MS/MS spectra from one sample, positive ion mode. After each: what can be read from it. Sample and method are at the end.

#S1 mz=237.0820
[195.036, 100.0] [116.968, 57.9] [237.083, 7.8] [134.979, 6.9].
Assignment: Likely calcium adduct ion: CaC8H21O3S+. (p = 0.93). Elutes at 1424 s.

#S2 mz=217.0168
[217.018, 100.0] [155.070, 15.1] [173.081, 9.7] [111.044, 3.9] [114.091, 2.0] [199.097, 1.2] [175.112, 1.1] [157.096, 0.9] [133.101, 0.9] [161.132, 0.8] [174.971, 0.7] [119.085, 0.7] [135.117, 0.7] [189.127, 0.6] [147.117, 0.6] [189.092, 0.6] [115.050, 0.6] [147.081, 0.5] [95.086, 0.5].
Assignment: By mass alone: 111.044 C6H7O2+. No formula scored well. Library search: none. Elutes at 1425 s.

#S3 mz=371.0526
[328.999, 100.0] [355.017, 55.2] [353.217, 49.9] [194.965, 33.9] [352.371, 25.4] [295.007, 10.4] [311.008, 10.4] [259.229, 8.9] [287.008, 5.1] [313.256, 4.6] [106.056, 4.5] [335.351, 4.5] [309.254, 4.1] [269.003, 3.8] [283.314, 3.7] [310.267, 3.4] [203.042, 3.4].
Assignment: Likely metal adduct ion. This scan alone may not settle the call. (p = 0.76). Elutes at 1456 s.

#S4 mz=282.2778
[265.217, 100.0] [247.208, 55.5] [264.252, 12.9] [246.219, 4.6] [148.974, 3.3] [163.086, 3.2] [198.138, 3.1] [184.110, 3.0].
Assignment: The ion is C18H36NO+. This scan alone may not settle the call. Some main peaks are unassigned, so the spectrum may be mixed. Elutes at 1420 s.

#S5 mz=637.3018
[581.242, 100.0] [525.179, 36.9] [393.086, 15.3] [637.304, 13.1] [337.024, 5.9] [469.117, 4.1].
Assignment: Losses from the precursor: C4H8 to 581.242. Candidate ion formulas, none certain: C27H50NaO15+, score 0.53; C29H49O15+, score 0.42. Top candidate: [M+Na]+ of C27H50O15. If C27H50NaO15+: main product ions: 581.242 C23H42NaO15+, 525.179 C19H34NaO15+, 469.117 C15H26NaO15+, 393.086 C11H21O15+, 337.024 C7H13O15+. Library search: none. Elutes at 1428 s.

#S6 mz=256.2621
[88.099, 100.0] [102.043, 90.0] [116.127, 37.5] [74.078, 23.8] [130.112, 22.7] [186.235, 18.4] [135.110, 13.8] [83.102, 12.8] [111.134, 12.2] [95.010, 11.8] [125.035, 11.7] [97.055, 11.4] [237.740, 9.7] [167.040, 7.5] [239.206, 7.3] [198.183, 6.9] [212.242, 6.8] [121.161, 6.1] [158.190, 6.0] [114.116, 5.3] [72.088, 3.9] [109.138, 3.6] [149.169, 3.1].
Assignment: Tentative composition C16H34NO+. This scan alone may not settle the call. Some main peaks are unassigned, so the spectrum may be mixed. Elutes at 1422 s.

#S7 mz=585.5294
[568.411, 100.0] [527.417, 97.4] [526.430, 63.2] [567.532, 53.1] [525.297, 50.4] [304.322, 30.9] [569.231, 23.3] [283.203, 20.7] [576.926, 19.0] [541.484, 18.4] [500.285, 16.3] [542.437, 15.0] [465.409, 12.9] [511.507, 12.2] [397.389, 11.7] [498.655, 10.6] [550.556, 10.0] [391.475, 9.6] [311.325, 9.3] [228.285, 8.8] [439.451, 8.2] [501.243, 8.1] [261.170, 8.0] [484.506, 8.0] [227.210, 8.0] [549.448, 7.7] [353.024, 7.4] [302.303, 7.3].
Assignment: Tentative composition C36H70N2NaO2+. This ion alone may not settle the call. Some main peaks are unassigned, so the spectrum may be mixed. Elutes at 1462 s.

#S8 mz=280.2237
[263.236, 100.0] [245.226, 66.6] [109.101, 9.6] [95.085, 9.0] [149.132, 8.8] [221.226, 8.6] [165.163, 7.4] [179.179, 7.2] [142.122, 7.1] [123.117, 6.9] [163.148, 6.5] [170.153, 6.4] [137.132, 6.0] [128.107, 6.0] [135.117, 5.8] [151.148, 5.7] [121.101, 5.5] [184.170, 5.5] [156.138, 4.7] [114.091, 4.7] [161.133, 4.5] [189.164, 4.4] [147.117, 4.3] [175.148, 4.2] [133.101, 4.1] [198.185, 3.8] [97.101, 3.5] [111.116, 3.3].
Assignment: By mass alone: 142.122 C8H16NO+, 128.107 C7H14NO+. No formula scored well. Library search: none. Elutes at 1476 s.

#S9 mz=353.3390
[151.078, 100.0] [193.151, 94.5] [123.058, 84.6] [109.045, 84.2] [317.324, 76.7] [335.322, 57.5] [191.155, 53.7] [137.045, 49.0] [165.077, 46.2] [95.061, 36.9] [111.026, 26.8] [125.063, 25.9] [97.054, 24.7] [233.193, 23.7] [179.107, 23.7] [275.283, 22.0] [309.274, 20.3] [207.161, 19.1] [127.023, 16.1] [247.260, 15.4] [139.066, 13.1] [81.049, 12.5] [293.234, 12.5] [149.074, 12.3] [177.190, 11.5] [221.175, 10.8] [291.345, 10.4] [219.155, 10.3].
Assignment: The ion is C23H45O2+. This scan alone may not settle the call. Some main peaks are unassigned, so the spectrum may be mixed. Elutes at 1434 s.

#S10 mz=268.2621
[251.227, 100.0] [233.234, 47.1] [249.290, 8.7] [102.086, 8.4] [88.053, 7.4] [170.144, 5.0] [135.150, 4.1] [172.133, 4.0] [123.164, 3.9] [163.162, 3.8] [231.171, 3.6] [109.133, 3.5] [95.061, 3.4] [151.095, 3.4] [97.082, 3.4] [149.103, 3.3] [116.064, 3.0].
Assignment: Tentative composition C17H34NO+. This scan alone may not settle the call. Elutes at 1446 s.

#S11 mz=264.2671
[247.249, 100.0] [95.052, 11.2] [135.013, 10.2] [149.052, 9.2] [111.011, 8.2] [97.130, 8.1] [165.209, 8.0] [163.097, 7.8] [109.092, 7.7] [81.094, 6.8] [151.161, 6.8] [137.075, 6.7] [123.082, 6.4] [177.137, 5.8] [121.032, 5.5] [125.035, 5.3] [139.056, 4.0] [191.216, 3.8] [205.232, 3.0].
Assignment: Tentative composition C18H34N+. This scan alone may not settle the call. Some main peaks are unassigned, so the spectrum may be mixed. Elutes at 1478 s.

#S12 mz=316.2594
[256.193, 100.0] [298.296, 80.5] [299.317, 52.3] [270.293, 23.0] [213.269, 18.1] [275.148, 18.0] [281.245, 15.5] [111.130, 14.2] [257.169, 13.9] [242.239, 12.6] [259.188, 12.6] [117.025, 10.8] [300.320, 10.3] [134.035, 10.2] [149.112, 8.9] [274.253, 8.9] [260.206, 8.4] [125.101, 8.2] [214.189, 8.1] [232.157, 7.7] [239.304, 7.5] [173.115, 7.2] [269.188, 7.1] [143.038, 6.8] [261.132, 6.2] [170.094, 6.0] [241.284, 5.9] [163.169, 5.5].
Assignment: The ion is C19H35NNaO+. This ion alone may not settle the call. Some main peaks are unassigned, so the spectrum may be mixed. Elutes at 1439 s.

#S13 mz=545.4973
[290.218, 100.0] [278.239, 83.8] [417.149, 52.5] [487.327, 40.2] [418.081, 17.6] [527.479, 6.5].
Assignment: Tentative composition C33H66N2NaO2+. This ion alone may not settle the call. Some main peaks are unassigned, so the spectrum may be mixed. Elutes at 1432 s.

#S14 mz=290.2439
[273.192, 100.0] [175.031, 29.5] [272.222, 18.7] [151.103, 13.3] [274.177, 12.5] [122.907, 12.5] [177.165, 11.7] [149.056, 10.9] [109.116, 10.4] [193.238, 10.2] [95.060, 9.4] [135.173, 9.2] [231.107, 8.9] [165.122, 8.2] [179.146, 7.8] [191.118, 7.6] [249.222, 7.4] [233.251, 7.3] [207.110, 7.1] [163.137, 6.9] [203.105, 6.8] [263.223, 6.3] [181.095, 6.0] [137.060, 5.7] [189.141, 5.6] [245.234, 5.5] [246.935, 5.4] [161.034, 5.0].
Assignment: Tentative composition C17H33NNaO+. This ion alone may not settle the call. Some main peaks are unassigned, so the spectrum may be mixed. Elutes at 1450 s.

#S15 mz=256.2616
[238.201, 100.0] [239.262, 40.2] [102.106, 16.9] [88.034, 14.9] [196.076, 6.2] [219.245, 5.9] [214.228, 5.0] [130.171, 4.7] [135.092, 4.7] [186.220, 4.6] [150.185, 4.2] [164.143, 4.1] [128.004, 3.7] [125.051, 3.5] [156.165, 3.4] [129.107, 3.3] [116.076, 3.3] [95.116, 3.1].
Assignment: Tentative composition C16H34NO+. This scan alone may not settle the call. Some main peaks are unassigned, so the spectrum may be mixed. Elutes at 1489 s.

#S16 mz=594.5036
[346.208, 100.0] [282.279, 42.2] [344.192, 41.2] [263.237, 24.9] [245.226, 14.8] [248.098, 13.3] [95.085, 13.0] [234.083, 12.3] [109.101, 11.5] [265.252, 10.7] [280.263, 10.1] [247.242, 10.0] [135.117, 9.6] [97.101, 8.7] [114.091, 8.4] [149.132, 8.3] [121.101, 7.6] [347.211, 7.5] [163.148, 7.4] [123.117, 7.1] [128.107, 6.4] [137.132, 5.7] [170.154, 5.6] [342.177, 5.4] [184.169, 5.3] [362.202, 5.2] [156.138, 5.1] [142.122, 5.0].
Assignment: By mass alone: 170.154 C10H20NO+, 163.148 C12H19+, 156.138 C9H18NO+, 149.132 C11H17+, 137.132 C10H17+, 135.117 C10H15+, 128.107 C7H14NO+, 123.117 C9H15+, 121.101 C9H13+, 114.091 C6H12NO+, 109.101 C8H13+, 97.101 C7H13+, 95.085 C7H11+. No formula scored well. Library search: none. Elutes at 1478 s.

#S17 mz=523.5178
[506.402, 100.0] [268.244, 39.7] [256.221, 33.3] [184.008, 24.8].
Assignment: Tentative composition C33H67N2O2+. This scan alone may not settle the call. Some main peaks are unassigned, so the spectrum may be mixed. Elutes at 1424 s.

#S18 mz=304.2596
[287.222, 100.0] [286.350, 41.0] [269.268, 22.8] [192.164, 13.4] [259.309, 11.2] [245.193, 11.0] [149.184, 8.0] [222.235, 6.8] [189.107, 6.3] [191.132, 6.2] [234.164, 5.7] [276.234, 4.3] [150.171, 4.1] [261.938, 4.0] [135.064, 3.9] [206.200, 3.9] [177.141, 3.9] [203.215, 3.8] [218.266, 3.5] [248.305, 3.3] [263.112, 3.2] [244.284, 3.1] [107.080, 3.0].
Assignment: Tentative composition C18H35NNaO+. This ion alone may not settle the call. Elutes at 1449 s.

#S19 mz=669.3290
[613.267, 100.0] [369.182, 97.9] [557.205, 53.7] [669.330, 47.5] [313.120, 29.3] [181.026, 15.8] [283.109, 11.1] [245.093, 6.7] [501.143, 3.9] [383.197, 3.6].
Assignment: Losses from the precursor: C4H8 to 613.267. Candidate ion formulas, none certain: C41H46N2NaO5+, score 0.14. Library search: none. Elutes at 1416 s.

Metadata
Organism: Homo sapiens
Acquired on: LTQ Orbitrap Velos
Preparation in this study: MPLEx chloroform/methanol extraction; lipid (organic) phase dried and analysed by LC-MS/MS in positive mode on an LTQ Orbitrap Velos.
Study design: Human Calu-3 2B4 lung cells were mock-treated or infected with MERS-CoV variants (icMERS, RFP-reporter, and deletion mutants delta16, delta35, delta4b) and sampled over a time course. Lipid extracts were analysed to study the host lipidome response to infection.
Time: 3 hours
Material: Calu-3 2B4 cells
Method: lipidomics, positive mode
Treatment: mock infection
Dataset: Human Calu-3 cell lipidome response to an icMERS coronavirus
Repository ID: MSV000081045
